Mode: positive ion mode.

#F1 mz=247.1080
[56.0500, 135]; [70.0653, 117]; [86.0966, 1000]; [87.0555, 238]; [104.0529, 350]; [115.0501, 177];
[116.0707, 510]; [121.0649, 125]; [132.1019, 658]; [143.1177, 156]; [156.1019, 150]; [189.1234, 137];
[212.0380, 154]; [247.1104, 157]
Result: Ion formula probably C13H15N2O3+. A better scan would help confirm this. Elutes at 0.8 min.

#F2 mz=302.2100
[72.0811, 383] C4H10N+; [84.0810, 125] C5H10N+; [86.0965, 1000] C5H12N+; [102.0914, 378] C5H12NO+; [123.1168, 140] C9H15+; [127.0504, 93] C5H7N2O2+;
[132.1021, 103] C6H14NO2+; [143.1177, 90] C7H15N2O+; [172.0717, 106] C6H10N3O3+; [185.1650, 564] C10H21N2O+; [189.0434, 105]; [189.1230, 97] C8H17N2O3+;
[213.1599, 167] C11H21N2O2+ loss of C3H7NO2; [223.1079, 127]
Result: Ion formula probably C14H28N3O4+. Estimated probability 0.63. Elutes at 0.8 min.
Chance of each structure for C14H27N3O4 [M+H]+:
Leu-Val-Ala, CC(C)CC(N)C(=O)NC(C(=O)NC(C)C(=O)O)C(C)C, p=0.09
Leu-Ala-Val, CC(C)CC(N)C(=O)NC(C)C(=O)NC(C(=O)O)C(C)C, p=0.08
Ile-Val-Ala, CCC(C)C(N)C(=O)NC(C(=O)NC(C)C(=O)O)C(C)C, p=0.06
Val-Leu-Ala, CC(C)CC(NC(=O)C(N)C(C)C)C(=O)NC(C)C(=O)O, p=0.06
Val-Ile-Ala, CCC(C)C(NC(=O)C(N)C(C)C)C(=O)NC(C)C(=O)O, p=0.06
not listed, p=0.65

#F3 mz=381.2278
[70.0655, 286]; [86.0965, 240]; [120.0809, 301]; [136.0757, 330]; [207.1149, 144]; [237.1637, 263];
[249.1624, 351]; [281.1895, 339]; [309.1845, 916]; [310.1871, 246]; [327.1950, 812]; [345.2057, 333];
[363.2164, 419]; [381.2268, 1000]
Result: Candidate ion formulas, none certain: C22H29N4O2+ (score 0.47, explains 88%). Losses from the precursor: H2O to 363.2164, 2 H2O to 345.2057, 3 H2O to 327.1950. By mass alone: 120.0809 C8H10N+, 86.0965 C5H12N+, 70.0655 C4H8N+. Often a marker: 120.0809 (phenylalanine immonium), 86.0965 (leucine or isoleucine immonium), 70.0655 (proline immonium); isomers are possible. Elutes at 0.8 min.

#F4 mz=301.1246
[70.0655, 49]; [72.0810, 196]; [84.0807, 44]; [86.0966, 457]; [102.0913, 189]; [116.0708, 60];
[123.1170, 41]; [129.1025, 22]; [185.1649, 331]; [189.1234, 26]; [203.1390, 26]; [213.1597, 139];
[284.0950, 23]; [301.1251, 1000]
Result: By mass alone: 123.1170 C9H15+, 86.0966 C5H12N+, 84.0807 C5H10N+, 72.0810 C4H10N+, 70.0655 C4H8N+. Often a marker: 86.0966 (leucine or isoleucine immonium); isomers are possible. Elutes at 0.8 min.

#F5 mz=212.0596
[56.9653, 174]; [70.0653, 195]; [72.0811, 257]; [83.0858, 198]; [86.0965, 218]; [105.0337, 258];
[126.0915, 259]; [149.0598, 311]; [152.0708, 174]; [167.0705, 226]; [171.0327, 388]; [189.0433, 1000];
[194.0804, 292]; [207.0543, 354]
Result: By mass alone: 86.0965 C5H12N+, 83.0858 C6H11+, 72.0811 C4H10N+, 70.0653 C4H8N+. Often a marker: 86.0965 (leucine or isoleucine immonium), 70.0653 (proline immonium); isomers are possible. Elutes at 0.8 min.

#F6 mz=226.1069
[55.0548, 234] C4H7+; [69.0703, 199] C5H9+; [70.0655, 210] C4H8N+; [84.0810, 203] C5H10N+; [101.0600, 248] C5H9O2+; [105.0334, 173] C7H5O+;
[122.0965, 247] C8H12N+; [126.0550, 425] C6H8NO2+; [138.0549, 393] C7H8NO2+ loss of C4H8O2; [167.0690, 269]; [180.0649, 259] C9H10NO3+ loss of C2H6O; [184.9694, 320];
[203.9384, 176]; [226.1070, 1000] precursor
Result: Ion formula probably C11H16NO4+. Estimated probability 0.79. Elutes at 0.8 min.

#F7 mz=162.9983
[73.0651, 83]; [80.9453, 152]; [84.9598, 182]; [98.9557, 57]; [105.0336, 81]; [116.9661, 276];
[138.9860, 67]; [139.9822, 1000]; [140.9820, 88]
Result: Likely inorganic or metal-containing ion. Estimated probability 0.80. Elutes at 0.8 min.

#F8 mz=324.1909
[70.0655, 211] C4H8N+; [72.0812, 268] C4H10N+; [84.0810, 161] C5H10N+; [86.0965, 131] C5H12N+; [116.0708, 71] C5H10NO2+; [129.1020, 68] C6H13N2O+;
[153.1387, 314] C9H17N2+; [166.1225, 267] C10H16NO+; [181.1337, 178] C10H17N2O+; [211.0252, 64]; [296.1965, 1000]; [297.2002, 176];
[307.1655, 64]; [324.1906, 272] precursor
Result: Ion formula probably C14H27N3NaO4+. This ion alone may not settle the call. Estimated probability 0.63. Elutes at 0.8 min.

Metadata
Organism or sample type: Rattus norvegicus
Acquired on: Q Exactive
Preparation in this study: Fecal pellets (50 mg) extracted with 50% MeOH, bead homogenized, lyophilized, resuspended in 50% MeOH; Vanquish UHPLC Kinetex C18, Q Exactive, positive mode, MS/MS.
Material: feces
Title: ONR RatStudy
